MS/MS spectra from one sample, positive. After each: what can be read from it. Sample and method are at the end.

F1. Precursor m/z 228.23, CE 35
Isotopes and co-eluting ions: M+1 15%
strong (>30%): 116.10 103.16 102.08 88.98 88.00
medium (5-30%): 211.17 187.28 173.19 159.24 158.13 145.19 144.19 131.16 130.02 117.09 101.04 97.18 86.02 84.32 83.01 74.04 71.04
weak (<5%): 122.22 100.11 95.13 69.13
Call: Ion formula probably C14H30NO+. The call may need more than this one scan. Retention time: 49.7 min.

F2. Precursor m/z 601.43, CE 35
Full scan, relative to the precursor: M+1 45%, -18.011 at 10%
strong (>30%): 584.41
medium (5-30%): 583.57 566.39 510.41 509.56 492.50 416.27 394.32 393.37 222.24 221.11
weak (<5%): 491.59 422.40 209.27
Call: Ion formula probably C40H57O4+. The call may need more than this one scan. Retention time: 49.7 min.

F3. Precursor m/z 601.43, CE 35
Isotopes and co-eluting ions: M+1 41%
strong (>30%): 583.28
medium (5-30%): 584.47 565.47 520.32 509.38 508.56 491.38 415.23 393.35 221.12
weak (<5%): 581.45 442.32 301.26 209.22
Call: Ion formula probably C40H57O4+. The call may need more than this one scan. Retention time: 49.7 min.

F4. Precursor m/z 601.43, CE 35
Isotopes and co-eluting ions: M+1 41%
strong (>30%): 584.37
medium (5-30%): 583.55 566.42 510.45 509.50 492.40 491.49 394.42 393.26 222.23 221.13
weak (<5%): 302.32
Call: Ion formula probably C40H57O4+. The call may need more than this one scan. Retention time: 49.7 min.

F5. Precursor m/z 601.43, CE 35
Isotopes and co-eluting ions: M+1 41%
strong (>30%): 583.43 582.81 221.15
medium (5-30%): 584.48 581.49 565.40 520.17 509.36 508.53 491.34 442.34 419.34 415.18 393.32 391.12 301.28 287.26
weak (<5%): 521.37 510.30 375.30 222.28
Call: Ion formula probably C40H57O4+. The call may need more than this one scan. Retention time: 49.7 min.

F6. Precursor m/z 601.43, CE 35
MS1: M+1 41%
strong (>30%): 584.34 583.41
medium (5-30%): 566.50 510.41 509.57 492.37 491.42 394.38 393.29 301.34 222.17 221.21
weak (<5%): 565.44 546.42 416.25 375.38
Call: Ion formula probably C40H57O4+. The call may need more than this one scan. Retention time: 49.7 min.

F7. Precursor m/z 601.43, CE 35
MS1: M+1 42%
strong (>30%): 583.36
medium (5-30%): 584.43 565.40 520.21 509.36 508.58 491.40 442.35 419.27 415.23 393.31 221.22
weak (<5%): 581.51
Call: Ion formula probably C40H57O4+. The call may need more than this one scan. Retention time: 49.8 min.

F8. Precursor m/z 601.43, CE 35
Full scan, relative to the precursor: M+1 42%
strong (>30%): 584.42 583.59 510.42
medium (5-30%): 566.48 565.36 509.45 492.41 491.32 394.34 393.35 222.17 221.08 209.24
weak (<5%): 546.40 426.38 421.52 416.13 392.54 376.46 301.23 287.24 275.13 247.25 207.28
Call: Ion formula probably C40H57O4+. The call may need more than this one scan. Retention time: 49.8 min.

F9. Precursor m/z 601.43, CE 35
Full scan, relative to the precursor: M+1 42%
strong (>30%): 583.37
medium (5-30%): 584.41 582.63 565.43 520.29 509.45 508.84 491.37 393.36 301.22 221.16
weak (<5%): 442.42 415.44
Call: Ion formula probably C40H57O4+. The call may need more than this one scan. Retention time: 49.8 min.

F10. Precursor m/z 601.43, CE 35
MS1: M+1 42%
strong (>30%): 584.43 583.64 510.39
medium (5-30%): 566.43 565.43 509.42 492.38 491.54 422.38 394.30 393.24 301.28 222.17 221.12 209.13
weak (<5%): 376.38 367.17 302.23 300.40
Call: Ion formula probably C40H57O4+. The call may need more than this one scan. Retention time: 49.8 min.

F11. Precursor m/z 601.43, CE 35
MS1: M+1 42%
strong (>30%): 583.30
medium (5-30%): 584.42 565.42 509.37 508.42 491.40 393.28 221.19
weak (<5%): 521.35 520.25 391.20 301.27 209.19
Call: Ion formula probably C40H57O4+. The call may need more than this one scan. Retention time: 49.9 min.

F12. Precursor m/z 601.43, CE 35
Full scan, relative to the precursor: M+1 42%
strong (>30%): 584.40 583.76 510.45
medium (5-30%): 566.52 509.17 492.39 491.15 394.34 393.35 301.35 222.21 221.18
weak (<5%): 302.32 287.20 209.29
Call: Ion formula probably C40H57O4+. The call may need more than this one scan. Retention time: 49.9 min.

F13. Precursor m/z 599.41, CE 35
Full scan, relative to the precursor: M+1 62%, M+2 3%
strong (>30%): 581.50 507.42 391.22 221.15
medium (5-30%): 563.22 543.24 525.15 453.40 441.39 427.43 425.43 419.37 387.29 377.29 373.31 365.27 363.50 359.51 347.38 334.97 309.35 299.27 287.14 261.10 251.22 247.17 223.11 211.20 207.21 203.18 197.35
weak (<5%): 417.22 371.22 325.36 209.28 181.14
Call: Ion formula probably C40H55O4+. The call may need more than this one scan. Retention time: 49.9 min.

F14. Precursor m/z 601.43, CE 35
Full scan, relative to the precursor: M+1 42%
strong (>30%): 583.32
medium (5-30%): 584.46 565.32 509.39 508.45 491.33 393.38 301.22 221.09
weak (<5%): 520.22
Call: Ion formula probably C40H57O4+. The call may need more than this one scan. Retention time: 49.9 min.

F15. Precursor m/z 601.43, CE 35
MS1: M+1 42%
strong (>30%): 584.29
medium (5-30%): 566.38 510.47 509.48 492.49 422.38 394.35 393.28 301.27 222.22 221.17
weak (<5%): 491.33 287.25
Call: Ion formula probably C40H57O4+. The call may need more than this one scan. Retention time: 49.9 min.

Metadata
Listed for the study as a whole: Physcomitrium patens, blank sample
Instrument: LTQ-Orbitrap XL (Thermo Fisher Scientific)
Sample: tissue: gametophore; organism: Physcomitrium patens; treatment: 14C treatment; strain: Gransden
Project: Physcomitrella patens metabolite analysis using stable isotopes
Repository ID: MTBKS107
